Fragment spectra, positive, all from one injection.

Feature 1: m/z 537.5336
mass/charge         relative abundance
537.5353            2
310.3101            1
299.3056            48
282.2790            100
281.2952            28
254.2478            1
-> [M+H]+ of C34H68N2O2; probably N-[2-(hexadecanoylamino)ethyl]hexadecanamide, CCCCCCCCCCCCCCCC(=O)NCCNC(=O)CCCCCCCCCCCCCCC or a near isomer. Confidence 0.73. RT = 57.3 min.
Ranked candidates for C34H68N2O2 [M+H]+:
  N-[2-(hexadecanoylamino)ethyl]hexadecanamide, CCCCCCCCCCCCCCCC(=O)NCCNC(=O)CCCCCCCCCCCCCCC 0.73
  2-hexyl-N-[2-(2-hexyldecanoylamino)ethyl]decanamide, CCCCCCCCC(CCCCCC)C(=O)NCCNC(=O)C(CCCCCC)CCCCCCCC 0.04
  other 0.23
Peak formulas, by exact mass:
  281.2952 = C18H37N2+
  282.2790 = C18H36NO+
  299.3056 = C18H39N2O+
  537.5353 = C34H69N2O2+ precursor

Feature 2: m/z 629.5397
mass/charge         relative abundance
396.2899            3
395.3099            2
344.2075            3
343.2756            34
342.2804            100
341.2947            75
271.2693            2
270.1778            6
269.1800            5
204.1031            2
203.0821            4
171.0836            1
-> Ion formula probably C41H71O4+. The selected precursor is its M+2 isotope peak. RT = 56.8 min

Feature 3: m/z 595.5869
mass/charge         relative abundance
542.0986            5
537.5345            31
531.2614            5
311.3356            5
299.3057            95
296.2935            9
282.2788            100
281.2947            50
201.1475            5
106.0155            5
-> Ranked ion formulas (unconfirmed): C36H75N4O2+ 0.26. RT = 57.4 min

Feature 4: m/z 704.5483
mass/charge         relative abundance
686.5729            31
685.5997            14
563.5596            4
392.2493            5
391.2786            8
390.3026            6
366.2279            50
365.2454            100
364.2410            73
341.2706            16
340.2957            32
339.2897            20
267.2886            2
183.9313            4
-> Ion formula probably C39H77NO7P+. The selected precursor is its M+2 isotope peak. Confidence 0.59. RT = 57.6 min

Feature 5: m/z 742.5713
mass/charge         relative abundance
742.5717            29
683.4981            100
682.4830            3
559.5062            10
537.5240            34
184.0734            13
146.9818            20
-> Ion formula probably C40H82NNaO7P+. Class: Glycerophospholipids. Confidence 0.71. RT = 57.4 min.
Peak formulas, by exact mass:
  146.9818 = C2H5NaO4P+
  537.5240 = C35H69O3+
  683.4981 = C37H73NaO7P+ (loss of C3H9N)
  742.5717 = C40H82NNaO7P+ precursor

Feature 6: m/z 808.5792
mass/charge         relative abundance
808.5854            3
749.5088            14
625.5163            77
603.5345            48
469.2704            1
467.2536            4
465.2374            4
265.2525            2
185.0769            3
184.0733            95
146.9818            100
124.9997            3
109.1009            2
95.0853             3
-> Ion formula probably C44H84NNaO8P+. Class: Glycerophospholipids. A better scan would help confirm this. Confidence 0.70. RT = 57.0 min.
Peak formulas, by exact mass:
  146.9818 = C2H5NaO4P+
  603.5345 = C39H71O4+
  749.5088 = C41H75NaO8P+ (loss of C3H9N)
  808.5854 = C44H84NNaO8P+ precursor

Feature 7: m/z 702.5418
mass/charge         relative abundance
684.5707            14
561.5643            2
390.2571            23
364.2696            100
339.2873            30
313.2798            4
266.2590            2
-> Ion formula probably C39H77NO7P+. RT = 57.5 min

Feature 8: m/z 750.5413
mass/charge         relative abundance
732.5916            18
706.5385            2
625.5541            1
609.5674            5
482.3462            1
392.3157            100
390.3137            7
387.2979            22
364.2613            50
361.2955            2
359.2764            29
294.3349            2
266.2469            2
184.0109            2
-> Ion formula probably C43H77NO7P+. A better scan would help confirm this. Confidence 0.72. RT = 56.6 min.
Peak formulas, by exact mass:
  364.2613 = C18H39NO4P+
  392.3157 = C24H42NO3+

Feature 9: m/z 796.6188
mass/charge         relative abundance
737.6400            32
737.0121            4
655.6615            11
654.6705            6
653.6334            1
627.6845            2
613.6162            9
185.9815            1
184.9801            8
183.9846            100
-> Ion formula probably C46H87NO7P+. A better scan would help confirm this. Much of the strong signal is not assigned to this ion. RT = 56.8 min

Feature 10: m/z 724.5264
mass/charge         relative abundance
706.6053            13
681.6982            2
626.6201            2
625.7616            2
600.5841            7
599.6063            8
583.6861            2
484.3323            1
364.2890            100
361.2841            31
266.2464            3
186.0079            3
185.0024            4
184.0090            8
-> Ion formula probably C41H75NO7P+. A better scan would help confirm this. Confidence 0.71. RT = 57.3 min

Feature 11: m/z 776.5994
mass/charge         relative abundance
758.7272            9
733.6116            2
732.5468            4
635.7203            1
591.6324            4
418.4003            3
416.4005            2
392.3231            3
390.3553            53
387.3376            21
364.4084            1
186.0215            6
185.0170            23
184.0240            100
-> Ion formula probably C46H82NO8+. RT = 57.1 min.
Peak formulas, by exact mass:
  184.0240 = C7H6NO5+

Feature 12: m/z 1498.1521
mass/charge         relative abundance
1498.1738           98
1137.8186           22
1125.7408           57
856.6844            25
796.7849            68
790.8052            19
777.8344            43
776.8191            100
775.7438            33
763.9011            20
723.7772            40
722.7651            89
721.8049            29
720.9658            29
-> Ion formula probably C82H164NO17P2+. The selected precursor is its M+1 isotope peak. RT = 57.6 min

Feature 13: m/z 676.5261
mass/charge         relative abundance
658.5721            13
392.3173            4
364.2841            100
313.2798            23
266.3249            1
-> Probably PE O-32:1, C37H74NO7P, as [M+H]+. Confidence 0.86. RT = 57.4 min.
Peak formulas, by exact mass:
  364.2841 = C22H38NO3+

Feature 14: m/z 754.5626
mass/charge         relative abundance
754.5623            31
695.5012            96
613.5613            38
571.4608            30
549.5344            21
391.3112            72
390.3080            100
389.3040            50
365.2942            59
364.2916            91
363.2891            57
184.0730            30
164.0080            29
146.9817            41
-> Not annotated. RT = 57.2 min

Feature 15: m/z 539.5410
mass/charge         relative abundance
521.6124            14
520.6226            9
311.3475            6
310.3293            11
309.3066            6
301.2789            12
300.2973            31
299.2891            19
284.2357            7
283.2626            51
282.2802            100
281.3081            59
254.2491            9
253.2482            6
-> Ion formula probably C34H69N2O2+. The selected precursor is its M+2 isotope peak. RT = 57.5 min

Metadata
Organism or sample type: Homo sapiens
Acquired on: LTQ Orbitrap Velos
Study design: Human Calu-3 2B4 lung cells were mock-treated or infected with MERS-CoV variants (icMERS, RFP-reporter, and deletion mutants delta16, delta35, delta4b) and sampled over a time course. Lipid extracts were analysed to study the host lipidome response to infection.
Material: Calu-3 2B4 cells
Time: 7 hours
Treatment: MERS-CoV delta35 mutant infection
Method: lipidomics, positive mode
Study: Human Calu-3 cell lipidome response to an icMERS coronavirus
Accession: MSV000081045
